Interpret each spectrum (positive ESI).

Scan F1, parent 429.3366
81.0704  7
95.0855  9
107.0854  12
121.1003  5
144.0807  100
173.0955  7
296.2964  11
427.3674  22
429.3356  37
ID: Best ion formula, uncertain: C28H45O3+. The call may need more than this one scan. Much of the strong signal is not assigned to this ion. Observed at 17.7 min.

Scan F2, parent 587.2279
93.0700  3 C7H9+
105.0692  5 C8H9+
119.0853  7 C9H11+
121.1010  9 C9H13+
135.1163  7 C10H15+
147.0797  6 C10H11O+
157.1007  3 C12H13+
159.1157  3 C12H15+
171.1163  2 C13H15+
175.1485  3 C13H19+
185.1306  2
187.1478  2 C14H19+
197.1321  2 C15H17+
199.1475  1 C15H19+
211.1486  1 C16H19+
213.1264  2 C15H17O+
223.1689  1
455.2218  8
483.2169  16
500.2195  4
511.2118  15 C33H27N4O2+ (loss of C2H4O3)
527.2068  9 C33H27N4O3+ (loss of C2H4O2)
543.2382  6 C34H31N4O3+ (loss of CO2)
567.4177  9
587.2264  100 C35H31N4O5+ precursor
ID: Best ion formula, uncertain: C35H31N4O5+. This scan alone may not settle the call. Observed at 17.1 min.
Chance of each structure for C35H30N4O5 [M+H]+: C=CC1=C(C)c2cc3[nH]c(c(C=CC(=O)O)c3C)c3c4nc(cc5[nH]c(cc1n2)c(C)c5C=C)C(C)=C4C(=O)C3C(=O)OC 0.27; other 0.73

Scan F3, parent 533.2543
237.1404  2
435.2535  2
447.2179  4 C29H27N4O+ (loss of C4H6O2)
461.2339  2
471.2548  5 C32H31N4+ (loss of CH2O3)
473.2340  1
477.2618  2
486.2056  4
487.2502  6 C32H31N4O+ (loss of CH2O2)
500.2208  12 C32H28N4O2+•
505.2606  8 C32H33N4O2+ (loss of CO)
515.2439  69 C33H31N4O2+ (loss of H2O)
518.2297  4
533.2535  100 C33H33N4O3+ precursor
ID: Likely formula C33H32N4O3 ([M+H]+, ion C33H33N4O3+). Observed at 16.9 min.

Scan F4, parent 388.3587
74.0595  4 C3H8NO+
105.0696  100 C8H9+
388.3569  55 C26H46NO+ precursor
ID: Best ion formula, uncertain: C26H46NO+. Observed at 17.7 min.

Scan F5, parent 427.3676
81.0700  4
95.0848  4 C7H11+
144.0807  100 C10H10N+
173.0963  14 C12H13O+
191.1062  12
425.3420  8
427.3672  24 C28H47N2O+ precursor
ID: Likely Tryptamide 426.4, CCCCCCCCCCCCCCCCCC(=O)NCCc1c[nH]c2ccccc12 or a close isomer (C28H46N2O, [M+H]+). Class: Indoles and derivatives. Observed at 17.6 min.
Chance of each structure for C28H46N2O [M+H]+: Tryptamide 426.4, CCCCCCCCCCCCCCCCCC(=O)NCCc1c[nH]c2ccccc12 0.47; CCCCCCCCC=CCCCCCCCCNCCc1c[nH]c2ccc(O)cc12 0.10; other 0.43

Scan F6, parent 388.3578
74.0598  5 C3H8NO+
105.0696  100 C8H9+
388.3575  61 C26H46NO+ precursor
ID: Best ion formula, uncertain: C26H46NO+. Observed at 17.6 min.

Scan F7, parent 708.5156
81.0694  4
95.0857  6 C7H11+
104.1075  2
124.9995  3
147.1169  2
184.0735  100
523.4348  12 C32H59O5+
708.5173  18 C37H75NO9P+ precursor
ID: Best ion formula, uncertain: C37H75NO9P+. Class: Glycerophospholipids. Observed at 16.8 min.
Chance of each structure for C37H75NO9P [M]+: CCCCCCCCCCCCCCCC(=O)OCC(COP(=O)(O)OCC[N+](C)(C)C)OC(=O)CCCCCCCCCCCOC 0.09; other 0.91

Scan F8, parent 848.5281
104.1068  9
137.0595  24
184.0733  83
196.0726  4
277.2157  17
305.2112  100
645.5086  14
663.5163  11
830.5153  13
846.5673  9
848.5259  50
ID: Neutral losses: H2O to 830.5153. Low-mass fragments fit 104.1068 C5H14NO+. Formula: undetermined. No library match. Observed at 17.5 min.

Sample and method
Organism or sample type: Orbicella faveolata
MS platform: impact II
Preparation in this study: Coral tissue extracted with methanol, dried and resuspended; LC-MS/MS on Bruker impact II QTOF.
Health: SCTLD present
Time: Fall
Material: coral tissue extract
Setting: Sand
Treatment: amoxicillin
Dataset: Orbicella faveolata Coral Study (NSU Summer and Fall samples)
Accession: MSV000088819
